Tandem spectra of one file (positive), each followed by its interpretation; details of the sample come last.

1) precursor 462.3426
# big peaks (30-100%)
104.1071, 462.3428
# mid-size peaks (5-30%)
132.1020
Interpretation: Tentatively LDGCC 14:0, CCCCCCCCCCCCCC(=O)OCC(O)COC(OCC[N+](C)(C)C)C(=O)[O-] or a related isomer (C24H47NO7, [M+H]+). Confidence 0.66. RT 9.6 min.
Peak formulas, by exact mass: 104.1071 C5H14NO+; 132.1020 C6H14NO2+; 462.3428 C24H48NO7+ precursor
Candidates for C24H47NO7 [M+H]+, with the chance of each: LDGCC 14:0, CCCCCCCCCCCCCC(=O)OCC(O)COC(OCC[N+](C)(C)C)C(=O)[O-] 0.44; other 0.56

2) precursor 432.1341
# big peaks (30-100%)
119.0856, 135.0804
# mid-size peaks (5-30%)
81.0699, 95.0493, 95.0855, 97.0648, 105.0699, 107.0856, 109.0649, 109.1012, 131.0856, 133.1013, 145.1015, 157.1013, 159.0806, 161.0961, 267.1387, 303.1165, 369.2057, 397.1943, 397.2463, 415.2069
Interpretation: Fragments with one fitting formula: 157.1013 C12H13+, 145.1015 C11H13+, 135.0804 C9H11O+, 133.1013 C10H13+, 131.0856 C10H11+, 119.0856 C9H11+, 109.1012 C8H13+, 109.0649 C7H9O+, 107.0856 C8H11+, 105.0699 C8H9+, 97.0648 C6H9O+, 95.0855 C7H11+, 95.0493 C6H7O+, 81.0699 C6H9+. RT 9.6 min.

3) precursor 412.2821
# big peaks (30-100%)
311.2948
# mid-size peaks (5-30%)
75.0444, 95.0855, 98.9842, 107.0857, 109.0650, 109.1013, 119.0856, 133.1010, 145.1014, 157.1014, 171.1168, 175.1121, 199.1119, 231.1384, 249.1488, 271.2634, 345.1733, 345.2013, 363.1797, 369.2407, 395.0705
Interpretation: Fragments with one fitting formula: 171.1168 C13H15+, 157.1014 C12H13+, 145.1014 C11H13+, 133.1010 C10H13+, 119.0856 C9H11+, 109.1013 C8H13+, 109.0650 C7H9O+, 107.0857 C8H11+, 95.0855 C7H11+, 75.0444 C3H7O2+. RT 9.6 min.

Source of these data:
Source given for the study: Ocean Environmental Samples
Instrument: Q Exactive
This injection: method: Q Exactive LC-MS
Project: 220420 PlumesBlooms EnvMetabOrbi
